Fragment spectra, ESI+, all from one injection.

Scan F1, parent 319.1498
84.045 ... 344 "C4H6NO+"
86.061 ... 176 "C4H8NO+"
98.060 ... 175 "C5H8NO+"
110.060 ... 267 "C6H8NO+"
111.044 ... 191 "C6H7O2+"
116.071 ... 189 "C5H10NO2+"
125.071 ... 202 "C6H9N2O+"
126.055 ... 294 "C6H8NO2+"
128.071 ... 240 "C6H10NO2+"
134.060 ... 801 "C8H8NO+"
135.044 ... 183 "C8H7O2+"
138.055 ... 423 "C7H8NO2+"
139.039 ... 191 "C7H7O3+"
152.071 ... 436 "C8H10NO2+"
167.070 ... 291 "C9H11O3+"
167.082 ... 188 "C8H11N2O2+"
168.066 ... 289 "C8H10NO3+"
170.081 ... 222 "C8H12NO3+"
176.070 ... 261 "C10H10NO2+"
177.066 ... 189
180.066 ... 181
193.098 ... 613 "C10H13N2O2+"
194.081 ... 807 "C10H12NO3+"
195.065 ... 177 "C10H11O4+"
211.109 ... 182 "C10H15N2O3+"
212.091 ... 321 "C10H14NO4+"
230.102 ... 384
235.108 ... 800 "C12H15N2O3+ (CH8O4 lost)"
253.118 ... 693 "C12H17N2O4+ (CH6O3 lost)"
254.103 ... 184 "C12H16NO5+ (CH7NO2 lost)"
262.129 ... 999 "C11H20NO6+ (C2H3NO lost)"
271.129 ... 512 "C12H19N2O5+ (CH4O2 lost)"
285.146 ... 239
289.142 ... 844
303.130 ... 242
303.160 ... 522
-> Tentative composition C13H23N2O7+. Retention 56 s.

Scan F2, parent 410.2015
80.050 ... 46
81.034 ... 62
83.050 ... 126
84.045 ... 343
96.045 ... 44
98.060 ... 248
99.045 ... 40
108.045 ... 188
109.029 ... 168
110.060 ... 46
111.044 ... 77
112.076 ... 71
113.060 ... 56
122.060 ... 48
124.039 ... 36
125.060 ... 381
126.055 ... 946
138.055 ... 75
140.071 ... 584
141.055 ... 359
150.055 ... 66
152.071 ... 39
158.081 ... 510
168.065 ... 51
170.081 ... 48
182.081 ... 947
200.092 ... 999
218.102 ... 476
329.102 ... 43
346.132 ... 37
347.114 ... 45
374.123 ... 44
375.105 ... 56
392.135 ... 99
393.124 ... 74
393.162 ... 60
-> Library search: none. Ranked ion formulas (unconfirmed): C17H32NO10+, score 0.84. If C17H32NO10+: main product ions: 218.102 C9H16NO5+, 200.092 C9H14NO4+, 182.081 C9H12NO3+, 170.081 C8H12NO3+, 168.065 C8H10NO3+, 158.081 C7H12NO3+, 150.055 C8H8NO2+, 141.055 C7H9O3+, 125.060 C7H9O2+, 113.060 C6H9O2+, 111.044 C6H7O2+, 109.029 C6H5O2+, 99.045 C5H7O2+, 83.050 C5H7O+, 81.034 C5H5O+. Retention 180 s.

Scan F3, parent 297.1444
119.086 ... 97 "C9H11+"
124.076 ... 127 "C7H10NO+"
133.102 ... 102 "C10H13+"
135.081 ... 83 "C9H11O+"
145.101 ... 122 "C11H13+"
147.081 ... 84 "C10H11O+"
149.096 ... 84 "C10H13O+"
152.071 ... 89 "C8H10NO2+"
159.080 ... 103 "C11H11O+"
161.096 ... 95 "C11H13O+"
163.075 ... 115 "C10H11O2+"
173.096 ... 112
175.074 ... 83
177.090 ... 129
180.101 ... 80
187.075 ... 82 "C12H11O2+"
189.090 ... 92
191.069 ... 106
191.106 ... 118
192.101 ... 88
205.084 ... 107
215.107 ... 90
233.079 ... 133
233.118 ... 98
234.112 ... 131 "C13H16NO3+ (CH5NO2 lost)"
237.125 ... 111 "C12H17N2O3+ (C2H4O2 lost)"
251.093 ... 86 "C13H15O5+ (CH6N2 lost)"
251.140 ... 117 "C13H19N2O3+ (CH2O2 lost)"
252.123 ... 118 "C13H18NO4+ (CH3NO lost)"
262.106 ... 111
265.119 ... 150 "C13H17N2O4+ (CH4O lost)"
265.155 ... 80
279.095 ... 110
279.133 ... 371
280.117 ... 255
297.146 ... 999 "C14H21N2O5+ (precursor)"
-> Ion formula C14H21N2O5+; adduct and structure open. Retention 191 s.

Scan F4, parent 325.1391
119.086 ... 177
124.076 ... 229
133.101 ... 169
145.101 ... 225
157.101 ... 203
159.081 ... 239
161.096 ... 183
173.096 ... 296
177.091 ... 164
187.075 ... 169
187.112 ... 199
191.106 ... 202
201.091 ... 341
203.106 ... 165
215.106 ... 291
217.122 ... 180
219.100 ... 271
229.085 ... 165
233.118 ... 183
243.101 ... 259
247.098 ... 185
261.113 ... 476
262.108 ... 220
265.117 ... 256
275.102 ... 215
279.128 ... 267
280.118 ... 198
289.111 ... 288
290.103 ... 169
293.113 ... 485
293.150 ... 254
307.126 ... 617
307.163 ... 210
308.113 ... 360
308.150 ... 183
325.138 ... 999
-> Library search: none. No formula scored well. Precursor loses NH3 to 308.113, CH4O to 293.113, H2O + NH3 to 290.103, CH3NO to 280.118. Fragments with one fitting formula: 157.101 C12H13+, 145.101 C11H13+, 133.101 C10H13+, 124.076 C7H10NO+, 119.086 C9H11+. Retention 231 s.

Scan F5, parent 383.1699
119.086 ... 565 "C9H11+"
133.101 ... 474 "C10H13+"
157.101 ... 627 "C12H13+"
159.081 ... 530 "C11H11O+"
159.117 ... 523 "C12H15+"
171.117 ... 528 "C13H15+"
173.096 ... 644
185.096 ... 618 "C13H13O+"
187.112 ... 599 "C13H15O+"
189.091 ... 593 "C12H13O2+"
191.106 ... 489 "C12H15O2+"
199.112 ... 722 "C14H15O+"
201.091 ... 494 "C13H13O2+"
203.107 ... 671 "C13H15O2+"
213.092 ... 496
217.086 ... 606 "C13H13O3+"
217.122 ... 659 "C14H17O2+"
227.107 ... 858
231.101 ... 756 "C14H15O3+"
231.138 ... 633
241.122 ... 595 "C16H17O2+"
245.117 ... 999
259.133 ... 889 "C16H19O3+"
263.128 ... 480 "C15H19O4+"
273.112 ... 799 "C16H17O4+"
287.128 ... 951 "C17H19O4+ (C2H8O4 lost)"
291.123 ... 600 "C16H19O5+ (C3H8O3 lost)"
305.138 ... 915 "C17H21O5+ (C2H6O3 lost)"
315.123 ... 497 "C18H19O5+ (CH8O3 lost)"
319.155 ... 613 "C18H23O5+ (CH2O2 + H2O lost)"
333.134 ... 744 "C18H21O6+ (CH6O2 lost)"
347.148 ... 507
348.151 ... 546
351.145 ... 592 "C18H23O7+ (CH4O lost)"
365.158 ... 690
366.159 ... 702
-> Ion C19H27O8+, likely [M+H]+ of C19H26O8; structure open. Retention 382 s.

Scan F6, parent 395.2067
109.065 ... 513 "C7H9O+"
119.086 ... 519 "C9H11+"
133.101 ... 469 "C10H13+"
147.081 ... 469 "C10H11O+"
157.101 ... 590 "C12H13+"
159.117 ... 475 "C12H15+"
171.117 ... 625 "C13H15+"
173.096 ... 497
187.112 ... 477 "C13H15O+"
199.112 ... 493 "C14H15O+"
201.091 ... 570 "C13H13O2+"
211.113 ... 555 "C15H15O+"
213.127 ... 477 "C15H17O+"
215.107 ... 644 "C14H15O2+"
225.092 ... 461
229.123 ... 718 "C15H17O2+"
233.116 ... 505
239.143 ... 591
243.102 ... 819
243.139 ... 600 "C16H19O2+"
257.118 ... 999
257.153 ... 524
271.132 ... 511
285.112 ... 717
285.149 ... 736 "C18H21O3+"
289.143 ... 502
299.164 ... 717
303.123 ... 866
303.159 ... 496 "C18H23O4+ (C3H8O3 lost)"
317.138 ... 704
317.175 ... 629 "C19H25O4+ (C2H6O3 lost)"
335.148 ... 539
345.135 ... 451
345.170 ... 519 "C20H25O5+ (CH6O2 lost)"
363.142 ... 530
363.182 ... 447 "C20H27O6+ (CH4O lost)"
-> Ion C21H31O7+, likely [M+H]+ of C21H30O7; structure open. Retention 496 s.

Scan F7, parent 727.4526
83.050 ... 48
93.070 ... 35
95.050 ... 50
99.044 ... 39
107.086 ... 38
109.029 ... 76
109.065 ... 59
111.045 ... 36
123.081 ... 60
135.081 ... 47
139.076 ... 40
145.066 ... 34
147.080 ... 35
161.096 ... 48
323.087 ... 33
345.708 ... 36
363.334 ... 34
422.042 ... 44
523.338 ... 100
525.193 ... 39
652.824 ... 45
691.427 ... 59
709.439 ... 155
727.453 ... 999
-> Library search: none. No formula scored well. Fragments with one fitting formula: 139.076 C8H11O2+, 135.081 C9H11O+, 123.081 C8H11O+, 109.065 C7H9O+, 109.029 C6H5O2+, 107.086 C8H11+, 99.044 C5H7O2+, 95.050 C6H7O+, 93.070 C7H9+. Retention 543 s.

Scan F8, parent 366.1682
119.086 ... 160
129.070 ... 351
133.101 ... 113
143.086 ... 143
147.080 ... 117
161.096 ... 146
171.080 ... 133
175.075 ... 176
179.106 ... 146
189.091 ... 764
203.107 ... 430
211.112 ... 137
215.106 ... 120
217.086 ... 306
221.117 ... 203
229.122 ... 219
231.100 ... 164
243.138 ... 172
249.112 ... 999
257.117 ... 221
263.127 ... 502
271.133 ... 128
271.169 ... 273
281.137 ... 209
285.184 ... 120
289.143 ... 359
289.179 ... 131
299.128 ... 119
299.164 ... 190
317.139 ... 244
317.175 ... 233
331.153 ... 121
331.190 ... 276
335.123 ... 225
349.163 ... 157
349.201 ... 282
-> Likely calcium adduct ion: CaC16H31O5Na+. Retention 567 s.

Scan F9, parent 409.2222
81.070 ... 636 "C6H9+"
93.070 ... 700 "C7H9+"
95.086 ... 791 "C7H11+"
105.070 ... 782 "C8H9+"
107.086 ... 962 "C8H11+"
109.101 ... 635 "C8H13+"
119.086 ... 999 "C9H11+"
121.102 ... 705 "C9H13+"
133.102 ... 679 "C10H13+"
145.101 ... 933 "C11H13+"
147.116 ... 664 "C11H15+"
149.096 ... 754 "C10H13O+"
157.101 ... 645 "C12H13+"
159.081 ... 617 "C11H11O+"
159.116 ... 850 "C12H15+"
169.101 ... 686 "C13H13+"
171.117 ... 611 "C13H15+"
173.096 ... 611
185.133 ... 631 "C14H17+"
187.111 ... 608
197.133 ... 884 "C15H17+"
201.091 ... 624 "C13H13O2+"
211.111 ... 638 "C15H15O+"
215.107 ... 750 "C14H15O2+"
225.128 ... 826
229.123 ... 887 "C15H17O2+"
239.143 ... 705
243.137 ... 613
257.117 ... 682
257.153 ... 836
271.169 ... 771 "C18H23O2+"
281.154 ... 762 "C19H21O2+"
285.148 ... 695
299.165 ... 900 "C19H23O3+"
345.170 ... 640 "C20H25O5+ (C2H8O2 lost)"
359.187 ... 721 "C21H27O5+ (CH6O2 lost)"
-> Ion C22H33O7+, likely [M+H]+ of C22H32O7; structure open. Retention 588 s.
Structure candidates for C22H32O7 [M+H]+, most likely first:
CC(=O)OC1C(O)C2C(C)C3=CC(=O)OC3(O)CC2C2(C)CCCC(C)(CO)C12: 0.40
other: 0.60

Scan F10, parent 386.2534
95.086 ... 45 "C7H11+"
99.045 ... 999 "C5H7O2+"
107.086 ... 33
109.102 ... 35
119.086 ... 38
121.101 ... 34
133.101 ... 44 "C10H13+"
135.081 ... 33
135.117 ... 29
145.101 ... 30
147.117 ... 28
149.096 ... 30
157.102 ... 34
171.117 ... 31
173.096 ... 31
177.092 ... 30
179.107 ... 29
185.133 ... 34
191.107 ... 29
199.112 ... 29
203.144 ... 35
209.133 ... 37
213.127 ... 31
227.143 ... 105
231.137 ... 50
245.154 ... 111
255.138 ... 81 "C17H19O2+"
259.169 ... 53 "C17H23O2+"
269.268 ... 50
273.148 ... 193 "C17H21O3+"
277.181 ... 50 "C17H25O3+"
287.164 ... 55 "C18H23O3+ (C2H13NO3 lost)"
305.175 ... 178 "C18H25O4+ (C2H11NO2 lost)"
319.190 ... 30
327.253 ... 33
337.204 ... 123
-> Ion C20H36NO6+, likely [M+NH4]+ of C20H32O6; structure open. Retention 613 s.

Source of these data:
Source given for the study: environmental samples
Mass spectrometer: Q Exactive
Preparation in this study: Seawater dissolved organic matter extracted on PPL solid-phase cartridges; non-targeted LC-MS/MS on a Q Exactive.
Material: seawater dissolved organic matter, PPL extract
Extract: PPL solid-phase extraction
Setting: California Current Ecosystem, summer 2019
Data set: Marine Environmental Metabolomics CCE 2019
